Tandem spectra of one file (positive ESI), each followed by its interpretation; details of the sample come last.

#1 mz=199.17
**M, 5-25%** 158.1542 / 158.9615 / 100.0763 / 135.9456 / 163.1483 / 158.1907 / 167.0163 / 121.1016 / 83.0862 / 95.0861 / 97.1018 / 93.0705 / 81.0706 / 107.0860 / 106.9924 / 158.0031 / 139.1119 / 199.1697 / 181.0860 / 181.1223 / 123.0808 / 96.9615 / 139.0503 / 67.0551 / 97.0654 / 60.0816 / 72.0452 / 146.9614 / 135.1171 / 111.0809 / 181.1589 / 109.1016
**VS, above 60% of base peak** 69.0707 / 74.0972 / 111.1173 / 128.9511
Fragments with one fitting formula: 158.1542 C9H20NO+, 139.1119 C9H15O+, 111.1173 C8H15+, 111.0809 C7H11O+, 109.1016 C8H13+, 97.1018 C7H13+, 97.0654 C6H9O+, 95.0861 C7H11+. No formula scored well. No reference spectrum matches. Eluted at 1684 s.

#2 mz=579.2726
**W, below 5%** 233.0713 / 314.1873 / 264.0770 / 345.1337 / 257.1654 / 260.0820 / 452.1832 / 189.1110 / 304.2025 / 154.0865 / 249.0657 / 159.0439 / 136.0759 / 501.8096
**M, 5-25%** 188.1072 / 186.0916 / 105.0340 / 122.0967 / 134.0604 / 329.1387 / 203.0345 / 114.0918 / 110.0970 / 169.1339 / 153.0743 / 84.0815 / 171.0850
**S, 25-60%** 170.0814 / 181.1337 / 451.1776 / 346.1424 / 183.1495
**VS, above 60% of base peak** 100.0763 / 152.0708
Fragments with one fitting formula: 170.0814 C8H12NO3+, 169.1339 C9H17N2O+, 152.0708 C8H10NO2+, 122.0967 C8H12N+, 114.0918 C6H12NO+, 110.0970 C7H12N+, 100.0763 C5H10NO+. No formula scored well. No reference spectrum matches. Eluted at 1685 s.

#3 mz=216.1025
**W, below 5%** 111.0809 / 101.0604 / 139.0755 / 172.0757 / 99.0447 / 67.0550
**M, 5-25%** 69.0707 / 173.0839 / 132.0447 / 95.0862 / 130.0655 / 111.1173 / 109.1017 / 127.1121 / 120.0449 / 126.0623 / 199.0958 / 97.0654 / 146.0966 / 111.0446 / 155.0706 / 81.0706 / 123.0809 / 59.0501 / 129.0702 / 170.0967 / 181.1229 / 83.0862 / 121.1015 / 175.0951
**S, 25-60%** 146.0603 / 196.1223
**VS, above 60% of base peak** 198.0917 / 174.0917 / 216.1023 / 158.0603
Fragments with one fitting formula: 170.0967 C12H12N+, 146.0966 C10H12N+, 130.0655 C9H8N+, 129.0702 C10H9+, 123.0809 C8H11O+, 111.0446 C6H7O2+, 97.0654 C6H9O+, 95.0862 C7H11+. No formula scored well. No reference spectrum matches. Eluted at 1685 s.

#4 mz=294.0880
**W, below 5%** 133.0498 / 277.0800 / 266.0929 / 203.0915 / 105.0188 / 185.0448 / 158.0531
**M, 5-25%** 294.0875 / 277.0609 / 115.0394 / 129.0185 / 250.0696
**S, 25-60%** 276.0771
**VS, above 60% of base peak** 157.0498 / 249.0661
Fragments with one fitting formula: 115.0394 C5H7O3+. No formula scored well. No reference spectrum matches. Eluted at 1685 s.

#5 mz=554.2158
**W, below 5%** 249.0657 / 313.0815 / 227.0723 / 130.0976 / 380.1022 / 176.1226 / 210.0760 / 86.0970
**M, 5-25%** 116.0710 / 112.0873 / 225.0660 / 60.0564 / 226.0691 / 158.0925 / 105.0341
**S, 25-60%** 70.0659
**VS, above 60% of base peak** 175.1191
Fragments with one fitting formula: 158.0925 C6H12N3O2+, 116.0710 C5H10NO2+, 112.0873 C5H10N3+. No formula scored well. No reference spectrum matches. Eluted at 1686 s.

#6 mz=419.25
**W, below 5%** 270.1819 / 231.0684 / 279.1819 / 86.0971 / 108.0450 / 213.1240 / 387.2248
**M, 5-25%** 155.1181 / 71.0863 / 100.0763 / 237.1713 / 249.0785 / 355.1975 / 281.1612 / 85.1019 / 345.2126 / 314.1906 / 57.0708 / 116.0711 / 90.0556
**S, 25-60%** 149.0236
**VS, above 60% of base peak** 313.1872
Fragments with one fitting formula: 155.1181 C8H15N2O+, 116.0711 C5H10NO2+, 100.0763 C5H10NO+. No formula scored well. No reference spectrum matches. Eluted at 1689 s.

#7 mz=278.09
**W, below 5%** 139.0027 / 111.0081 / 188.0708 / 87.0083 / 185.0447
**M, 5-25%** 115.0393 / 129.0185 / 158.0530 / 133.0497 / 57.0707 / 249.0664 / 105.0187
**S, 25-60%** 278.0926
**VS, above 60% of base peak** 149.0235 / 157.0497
Fragments with one fitting formula: 157.0497 C7H9O4+, 133.0497 C5H9O4+, 129.0185 C5H5O4+, 115.0393 C5H7O3+, 105.0187 C3H5O4+. No formula scored well. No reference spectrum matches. Eluted at 1691 s.

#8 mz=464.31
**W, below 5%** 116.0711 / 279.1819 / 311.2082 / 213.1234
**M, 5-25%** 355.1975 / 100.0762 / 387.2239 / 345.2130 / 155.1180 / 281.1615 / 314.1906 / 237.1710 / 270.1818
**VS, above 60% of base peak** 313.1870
Fragments with one fitting formula: 155.1180 C8H15N2O+, 100.0762 C5H10NO+. No formula scored well. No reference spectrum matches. Eluted at 1692 s.

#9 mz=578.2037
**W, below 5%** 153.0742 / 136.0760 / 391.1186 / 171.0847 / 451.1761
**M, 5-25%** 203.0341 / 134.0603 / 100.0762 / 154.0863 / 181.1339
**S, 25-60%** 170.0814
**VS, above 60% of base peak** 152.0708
Fragments with one fitting formula: 170.0814 C8H12NO3+, 154.0863 C8H12NO2+, 152.0708 C8H10NO2+, 100.0762 C5H10NO+. No formula scored well. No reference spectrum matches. Eluted at 1692 s.

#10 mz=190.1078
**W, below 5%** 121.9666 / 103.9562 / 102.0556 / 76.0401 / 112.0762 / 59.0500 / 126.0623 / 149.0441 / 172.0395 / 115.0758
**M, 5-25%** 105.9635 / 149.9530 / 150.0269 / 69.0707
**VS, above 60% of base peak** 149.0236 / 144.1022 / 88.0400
Fragments with one fitting formula: 144.1022 C7H14NO2+. No formula scored well. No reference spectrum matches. Eluted at 1693 s.

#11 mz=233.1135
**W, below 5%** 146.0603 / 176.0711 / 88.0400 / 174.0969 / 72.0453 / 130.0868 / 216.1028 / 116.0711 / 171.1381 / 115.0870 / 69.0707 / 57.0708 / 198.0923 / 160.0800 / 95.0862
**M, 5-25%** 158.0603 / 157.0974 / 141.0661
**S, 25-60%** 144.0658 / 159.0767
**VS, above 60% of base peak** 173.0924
Fragments with one fitting formula: 173.0924 C7H13N2O3+, 159.0767 C6H11N2O3+, 157.0974 C7H13N2O2+, 144.0658 C6H10NO3+, 141.0661 C6H9N2O2+. No formula scored well. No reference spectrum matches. Eluted at 1698 s.

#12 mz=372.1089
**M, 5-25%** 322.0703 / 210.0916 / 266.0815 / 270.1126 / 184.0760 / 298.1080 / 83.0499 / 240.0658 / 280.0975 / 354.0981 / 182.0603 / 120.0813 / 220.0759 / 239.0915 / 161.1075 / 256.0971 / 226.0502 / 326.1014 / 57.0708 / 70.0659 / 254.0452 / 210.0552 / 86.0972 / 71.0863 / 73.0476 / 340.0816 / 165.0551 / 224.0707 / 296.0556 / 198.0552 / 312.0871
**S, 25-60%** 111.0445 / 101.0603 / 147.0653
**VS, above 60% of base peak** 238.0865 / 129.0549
Fragments with one fitting formula: 161.1075 C10H13N2+, 147.0653 C6H11O4+, 129.0549 C6H9O3+, 120.0813 C8H10N+, 111.0445 C6H7O2+, 101.0603 C5H9O2+. No formula scored well. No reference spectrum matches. Eluted at 1700 s.

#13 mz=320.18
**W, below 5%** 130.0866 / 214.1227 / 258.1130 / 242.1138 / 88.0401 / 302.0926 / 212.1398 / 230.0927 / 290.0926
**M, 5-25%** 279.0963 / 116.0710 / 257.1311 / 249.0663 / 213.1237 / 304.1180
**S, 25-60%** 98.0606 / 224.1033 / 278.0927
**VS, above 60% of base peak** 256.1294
Fragments with one fitting formula: 116.0710 C5H10NO2+, 98.0606 C5H8NO+. No formula scored well. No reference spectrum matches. Eluted at 1700 s.

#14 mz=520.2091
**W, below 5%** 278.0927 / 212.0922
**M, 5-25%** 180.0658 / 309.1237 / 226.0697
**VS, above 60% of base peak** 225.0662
No formula scored well. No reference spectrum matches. Eluted at 1701 s.

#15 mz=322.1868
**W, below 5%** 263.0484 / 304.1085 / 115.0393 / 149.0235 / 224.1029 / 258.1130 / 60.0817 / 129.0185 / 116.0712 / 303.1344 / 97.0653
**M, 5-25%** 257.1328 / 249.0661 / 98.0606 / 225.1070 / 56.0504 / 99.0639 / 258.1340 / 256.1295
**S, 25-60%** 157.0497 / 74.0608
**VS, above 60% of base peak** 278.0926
Fragments with one fitting formula: 98.0606 C5H8NO+. No formula scored well. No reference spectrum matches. Eluted at 1703 s.

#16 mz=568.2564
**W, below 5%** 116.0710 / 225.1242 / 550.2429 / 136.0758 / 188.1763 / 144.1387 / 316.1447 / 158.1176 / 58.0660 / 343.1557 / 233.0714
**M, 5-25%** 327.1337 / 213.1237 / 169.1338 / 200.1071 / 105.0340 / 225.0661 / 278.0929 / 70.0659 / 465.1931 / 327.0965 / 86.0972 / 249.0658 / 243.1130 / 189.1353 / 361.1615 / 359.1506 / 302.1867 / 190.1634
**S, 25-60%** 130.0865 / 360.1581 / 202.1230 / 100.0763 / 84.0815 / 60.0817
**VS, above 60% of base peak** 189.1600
Fragments with one fitting formula: 169.1338 C9H17N2O+, 130.0865 C6H12NO2+, 100.0763 C5H10NO+. No formula scored well. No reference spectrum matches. Eluted at 1703 s.

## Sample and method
Organism: Aspergillus terreus
MS platform: Q Exactive
Study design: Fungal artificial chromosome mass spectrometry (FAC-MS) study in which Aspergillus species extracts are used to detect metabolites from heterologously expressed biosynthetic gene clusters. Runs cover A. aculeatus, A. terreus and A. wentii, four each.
Study: FAC-MS A terreus
Keywords: FAC-MS
MassIVE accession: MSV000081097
